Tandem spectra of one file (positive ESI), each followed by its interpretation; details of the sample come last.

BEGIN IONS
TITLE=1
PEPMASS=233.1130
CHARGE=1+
70.065 29 C4H8N+
72.081 48 C4H10N+
84.044 13 C4H6NO+
84.081 33 C5H10N+
86.097 36 C5H12N+
102.055 10 C4H8NO2+
110.071 14
112.076 16 C6H10NO+
114.055 14 C5H8NO2+
116.071 12 C5H10NO2+
128.071 13 C6H10NO2+
130.050 25 C5H8NO3+
130.086 11 C6H12NO2+
137.071 18 C7H9N2O+
142.050 20 C6H8NO3+
152.071 10 C8H10NO2+
158.081 51 C7H12NO3+
170.081 10 C8H12NO3+
174.076 42 C7H12NO4+
179.082 13 C9H11N2O2+
193.930 44
197.093 17 C9H13N2O3+
211.941 16
215.103 17 C9H15N2O4+
215.139 10
216.087 36 C9H14NO5+
216.123 12
233.113 100 C9H17N2O5+ (precursor)
END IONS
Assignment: C9H17N2O5+; most likely C9H16N2O5 as [M+H]+. No structure assigned. (p = 0.82). RT 0.3 min.

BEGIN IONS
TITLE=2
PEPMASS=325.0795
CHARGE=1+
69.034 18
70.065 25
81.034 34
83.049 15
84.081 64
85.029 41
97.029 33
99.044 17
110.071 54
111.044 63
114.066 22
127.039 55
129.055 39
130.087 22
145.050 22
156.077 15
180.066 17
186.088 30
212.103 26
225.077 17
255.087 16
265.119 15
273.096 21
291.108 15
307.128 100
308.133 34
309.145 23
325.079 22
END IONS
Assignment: By mass alone: 156.077 C6H10N3O2+, 145.050 C6H9O4+, 130.087 C6H12NO2+, 129.055 C6H9O3+, 127.039 C6H7O3+, 114.066 C4H8N3O+, 111.044 C6H7O2+, 110.071 C5H8N3+, 99.044 C5H7O2+, 97.029 C5H5O2+, 85.029 C4H5O2+, 84.081 C5H10N+, 83.049 C5H7O+, 81.034 C5H5O+, 70.065 C4H8N+, 69.034 C4H5O+. RT 0.3 min.

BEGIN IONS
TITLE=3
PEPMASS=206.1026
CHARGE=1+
60.045 5 C2H6NO+
70.065 14 C4H8N+
85.065 6 C5H9O+
86.060 5 C4H8NO+
88.076 22 C4H10NO+
98.024 7 C4H4NO2+
101.023 10 C4H5O3+
106.086 20 C4H12NO2+
111.044 7 C6H7O2+
113.035 9
114.055 10 C5H8NO2+
116.034 5 C4H6NO3+
142.087 6 C7H12NO2+
160.079 15
160.097 6 C7H14NO3+
160.133 6
164.092 5 C6H14NO4+
170.081 8 C8H12NO3+
184.970 4
188.092 100 C8H14NO4+
189.095 10
206.102 13 C8H16NO5+ (precursor)
END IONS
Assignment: Best ion formula, uncertain: C8H16NO5+. A better scan would help confirm this. (p = 0.83). RT 0.4 min.
Possible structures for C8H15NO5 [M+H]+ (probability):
2-(Acetylamino)-2,6-Dideoxy-Alpha-Galactopyranose, CC(=O)NC1C(O)OC(C)C(O)C1O (0.14)
CC(CO)NC(CCC(=O)O)C(=O)O (0.06)
none of these (0.80)

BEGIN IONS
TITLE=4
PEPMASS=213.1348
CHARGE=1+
70.065 17 C4H8N+
72.081 56 C4H10N+
84.045 9 C4H6NO+
84.081 7 C5H10N+
86.097 8 C5H12N+
88.076 44 C4H10NO+
89.060 25
100.112 9 C6H14N+
116.071 100 C5H10NO2+
128.071 7 C6H10NO2+
133.086 11
149.071 10 C8H9N2O+
154.087 10 C8H12NO2+
167.082 8 C8H11N2O2+
167.129 58 C8H15N4+
168.065 6
168.113 7 C8H14N3O+
170.080 24 C6H10N4O2+•
172.953 6
177.103 6
185.104 63 C7H13N4O2+
186.107 6
195.077 14
195.113 26
195.123 14
196.097 11
196.145 7
213.135 52 C9H17N4O2+ (precursor)
END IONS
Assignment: C9H17N4O2+; most likely C9H16N4O2 as [M+H]+. No structure assigned. (p = 0.77). RT 0.6 min.

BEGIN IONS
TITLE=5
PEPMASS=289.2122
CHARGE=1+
65.051 3
70.065 8 C4H8N+
72.081 4 C4H10N+
84.081 22 C5H10N+
85.028 4 C4H5O2+
85.084 3
86.097 16 C5H12N+
90.977 20
130.086 17 C6H12NO2+
138.128 4 C9H16N+
144.102 5 C7H14NO2+
156.138 9 C9H18NO+
173.129 19 C8H17N2O2+
183.046 3
201.160 11 C10H21N2O2+
219.171 6 C10H23N2O3+
220.906 5
239.739 3
248.901 6
271.202 11 C14H27N2O3+
289.212 100 C14H29N2O4+ (precursor)
END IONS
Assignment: Best ion formula, uncertain: C14H29N2O4+. (p = 0.77). RT 0.6 min.
Possible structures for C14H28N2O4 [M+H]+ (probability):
CCCCCC(O)CC(=O)NC(CCCCN)C(=O)O (in silico) (0.05)
NCCCCC(NC(=O)CCCCCCCO)C(=O)O (in silico) (0.04)
8-[[(1S)-5-amino-1-carboxypentyl]amino]octanoic acid, NCCCCC(NCCCCCCCC(=O)O)C(=O)O (0.04)
none of these (0.87)

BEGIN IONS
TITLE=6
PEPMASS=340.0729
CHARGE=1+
174.052 4 C8H9NNaO2+
175.061 46 C8H10NNaO2+•
188.002 5
206.025 100 C8H9NNaO2S+
207.028 9
322.062 18 C15H13N3NaO2S+
340.073 79 C15H15N3NaO3S+ (precursor)
END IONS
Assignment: Best ion formula, uncertain: C15H15N3NaO3S+. (p = 0.68). RT 0.8 min.

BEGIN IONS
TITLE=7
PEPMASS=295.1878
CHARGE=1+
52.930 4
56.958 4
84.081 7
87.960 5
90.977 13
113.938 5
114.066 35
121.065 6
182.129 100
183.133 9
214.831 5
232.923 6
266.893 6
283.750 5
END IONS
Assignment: Tentative formulas, best first: C13H23N6O2+ (48% of fragment height). By mass alone: 114.066 C4H8N3O+, 84.081 C5H10N+. RT 1.0 min.

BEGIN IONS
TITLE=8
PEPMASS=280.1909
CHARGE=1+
58.066 4 C3H8N+
69.070 4 C5H9+
84.081 8 C5H10N+
121.065 12 C8H9O+
149.024 10 C8H5O3+
171.081 27
175.087 4
198.104 5
213.128 31 C15H17O+
214.132 4
234.961 4
262.180 100 C16H24NO2+
263.103 5
263.183 17
280.191 70 C16H26NO3+ (precursor)
END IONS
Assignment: C16H26NO3+; most likely C16H25NO3 as [M+H]+. No structure assigned. (p = 0.73). RT 1.0 min.
Possible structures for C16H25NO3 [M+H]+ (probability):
CNCC(c1ccc(OC)cc1)C1(O)CCC(O)CC1 (in silico) (0.13)
none of these (0.87)

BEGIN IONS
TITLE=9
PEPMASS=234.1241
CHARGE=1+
57.966 2
58.066 11 C3H8N+
74.060 5 C3H8NO+
75.032 2
79.983 3
84.081 3 C5H10N+
85.049 2
88.022 6
107.049 19 C7H7O+
113.964 6
120.081 4 C8H10N+
136.076 3 C8H10NO+
150.092 9 C9H12NO+
152.071 5 C8H10NO2+
164.107 30 C10H14NO+
164.975 2
165.111 3
188.925 6
193.930 26
197.019 3
206.129 5 C11H16N3O+
211.941 12
234.124 100 C12H16N3O2+ (precursor)
END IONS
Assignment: C12H16N3O2+; most likely C12H15N3O2 as [M+H]+. No structure assigned. A better scan would help confirm this. (p = 0.71). RT 1.1 min.
Possible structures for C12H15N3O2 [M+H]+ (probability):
CC1(C)C(=O)NC(=N)N1Cc1cccc(O)c1 (0.05)
CN1C(N)=NC(=O)C1(C)Cc1ccc(O)cc1 (in silico) (0.04)
CC1(CCc2ccc(O)cc2)NC(=O)NC1=N (0.03)
none of these (0.88)

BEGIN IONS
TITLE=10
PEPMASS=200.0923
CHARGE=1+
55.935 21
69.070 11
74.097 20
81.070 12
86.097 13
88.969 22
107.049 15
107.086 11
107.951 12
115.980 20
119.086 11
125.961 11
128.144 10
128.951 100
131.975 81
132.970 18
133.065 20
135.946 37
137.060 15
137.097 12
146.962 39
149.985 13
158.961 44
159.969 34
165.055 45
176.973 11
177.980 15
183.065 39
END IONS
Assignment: Best ion formula, uncertain: C9H14NO4+. Some main peaks are unassigned, so the spectrum may be mixed. RT 2.3 min.

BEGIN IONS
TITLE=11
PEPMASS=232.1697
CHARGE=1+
57.070 12 C4H9+
69.070 5 C5H9+
84.081 48 C5H10N+
85.065 48 C5H9O+
86.097 5 C5H12N+
102.091 65 C5H12NO+
107.049 18 C7H7O+
131.071 4
133.065 30 C9H9O+
145.065 9 C10H9O+
148.097 100
149.100 8
159.081 8 C11H11O+
170.118 4
181.086 11
186.149 42
187.153 8
201.128 17 C14H17O+
208.955 4
232.170 14 C15H22NO+ (precursor)
END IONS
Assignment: Best ion formula, uncertain: C15H22NO+. (p = 0.88). RT 2.4 min.

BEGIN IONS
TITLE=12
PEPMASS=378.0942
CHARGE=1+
72.081 3 C4H10N+
91.888 4
136.076 13 C8H10NO+
137.079 3
137.084 25 C8H11NO+•
149.060 4 C9H9O2+
149.071 5 C8H9N2O+
154.086 28 C8H12NO2+
165.012 17 C7H5N2OS+
168.048 66 C8H10NOS+
169.052 4
170.081 3 C8H12NO3+
186.124 3
193.044 8 C9H9N2OS+
211.054 34 C9H11N2O2S+
212.057 4
243.088 3
332.052 5 C15H14N3O2S2+
345.115 17 C17H19N3O3S+•
360.084 4 C17H18N3O2S2+
378.094 100 C17H20N3O3S2+ (precursor)
END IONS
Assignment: Best ion formula, uncertain: C17H20N3O3S2+. (p = 0.66). RT 2.5 min.

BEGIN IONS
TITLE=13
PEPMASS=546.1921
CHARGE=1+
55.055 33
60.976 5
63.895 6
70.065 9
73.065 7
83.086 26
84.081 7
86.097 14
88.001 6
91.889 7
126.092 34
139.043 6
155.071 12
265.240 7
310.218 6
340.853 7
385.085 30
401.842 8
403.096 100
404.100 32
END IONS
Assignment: By mass alone: 155.071 C8H11O3+, 126.092 C7H12NO+, 86.097 C5H12N+, 84.081 C5H10N+, 83.086 C6H11+, 73.065 C4H9O+, 70.065 C4H8N+, 55.055 C4H7+. RT 2.6 min.

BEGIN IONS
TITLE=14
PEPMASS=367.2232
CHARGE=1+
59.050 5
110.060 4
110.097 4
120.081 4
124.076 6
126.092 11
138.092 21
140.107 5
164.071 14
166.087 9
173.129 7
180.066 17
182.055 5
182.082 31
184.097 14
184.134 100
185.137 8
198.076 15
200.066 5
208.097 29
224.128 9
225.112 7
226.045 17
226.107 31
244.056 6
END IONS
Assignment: Tentative formulas, best first: C19H31N2O5+ (85% of fragment height). Assuming C19H31N2O5+: assigned ions: 226.107 C11H16NO4+, 225.112 C12H17O4+, 224.128 C12H18NO3+, 208.097 C11H14NO3+, 198.076 C9H12NO4+, 184.134 C10H18NO2+, 184.097 C9H14NO3+, 182.082 C9H12NO3+, 180.066 C9H10NO3+, 173.129 C8H17N2O2+, 166.087 C9H12NO2+, 164.071 C9H10NO2+, 140.107 C8H14NO+, 138.092 C8H12NO+, 126.092 C7H12NO+, 124.076 C7H10NO+, 120.081 C8H10N+, 110.097 C7H12N+, 110.060 C6H8NO+, 59.050 C3H7O+. RT 2.7 min.

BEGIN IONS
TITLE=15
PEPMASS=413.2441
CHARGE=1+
58.066 100 C3H8N+
70.065 15 C4H8N+
72.081 6 C4H10N+
86.097 8 C5H12N+
91.889 4
229.154 15 C11H21N2O3+
395.234 13 C24H31N2O3+
413.247 9 C24H33N2O4+ (precursor)
END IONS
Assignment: C24H33N2O4+; most likely C24H32N2O4 as [M+H]+. No structure assigned. (p = 0.77). RT 2.7 min.

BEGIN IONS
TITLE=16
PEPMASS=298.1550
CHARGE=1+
55.055 1 C4H7+
69.070 1 C5H9+
70.065 1 C4H8N+
84.081 3 C5H10N+
86.096 1 C5H12N+
87.044 1 C4H7O2+
89.060 1
91.889 1
96.902 1
120.081 1 C8H10N+
126.092 1 C7H12NO+
133.086 1
146.118 1
147.056 1 C8H7N2O+
161.132 1 C12H17+
166.086 1 C9H12NO2+
168.102 1 C9H14NO2+
217.170 2
235.180 2
263.164 1
266.128 2 C16H16N3O+
268.108 4 C15H14N3O2+
269.112 1
281.186 1
282.124 1 C16H16N3O2+
283.132 12 C16H17N3O2+•
284.134 1
298.155 100 C17H20N3O2+ (precursor)
END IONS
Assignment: C17H20N3O2+; most likely C17H19N3O2 as [M+H]+. No structure assigned. (p = 0.84). RT 2.8 min.

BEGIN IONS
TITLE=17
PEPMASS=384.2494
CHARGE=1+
86.097 7 C5H12N+
89.060 7
108.081 6 C7H10N+
126.092 9 C7H12NO+
181.024 7 C7H5N2O4+
182.082 6 C9H12NO3+
184.134 6 C10H18NO2+
196.097 100 C10H14NO3+
197.101 13
214.107 7 C10H16NO4+
240.061 5
303.171 5 C17H23N2O3+
321.181 7 C17H25N2O4+
END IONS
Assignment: Best ion formula, uncertain: C19H34N3O5+. (p = 0.80). RT 2.9 min.

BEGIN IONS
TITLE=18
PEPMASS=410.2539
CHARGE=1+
58.066 100 C3H8N+
73.029 12 C3H5O2+
82.065 18 C5H8N+
110.097 26 C7H12N+
111.100 8
120.081 5 C8H10N+
121.065 36 C8H9O+
142.087 34 C7H12NO2+
194.082 8 C10H12NO3+
208.113 5 C15H14N+
215.143 5 C15H19O+
260.201 29 C17H26NO+
261.205 5
268.155 4 C14H22NO4+
278.212 59 C17H28NO2+
279.215 11
410.254 14 C22H36NO6+ (precursor)
END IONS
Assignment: C22H36NO6+; most likely C22H35NO6 as [M+H]+. No structure assigned. (p = 0.77). RT 3.1 min.
Possible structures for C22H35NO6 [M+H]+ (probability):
COc1ccc(C(CN(C)C)C2(OC3OCC(O)C(O)C3O)CCCCC2)cc1 (in silico) (0.19)
none of these (0.81)

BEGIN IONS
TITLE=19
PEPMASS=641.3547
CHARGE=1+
55.055 4 C4H7+
83.086 8 C6H11+
108.081 30 C7H10N+
126.092 23 C7H12NO+
136.076 7 C8H10NO+
150.092 44 C9H12NO+
151.095 5
168.102 81 C9H14NO2+
169.105 8
178.087 41 C10H12NO2+
179.090 5
196.097 39 C10H14NO3+
197.101 5
233.165 4 C14H21N2O+
261.160 5 C15H21N2O2+
275.176 34 C16H23N2O2+
276.178 5
293.186 9 C16H25N2O3+
303.170 50 C17H23N2O3+
304.174 8
321.181 100 C17H25N2O4+
322.184 17
END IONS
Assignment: Best ion formula, uncertain: C34H49N4O8+. This ion alone may not settle the call. (p = 0.52). RT 3.3 min.

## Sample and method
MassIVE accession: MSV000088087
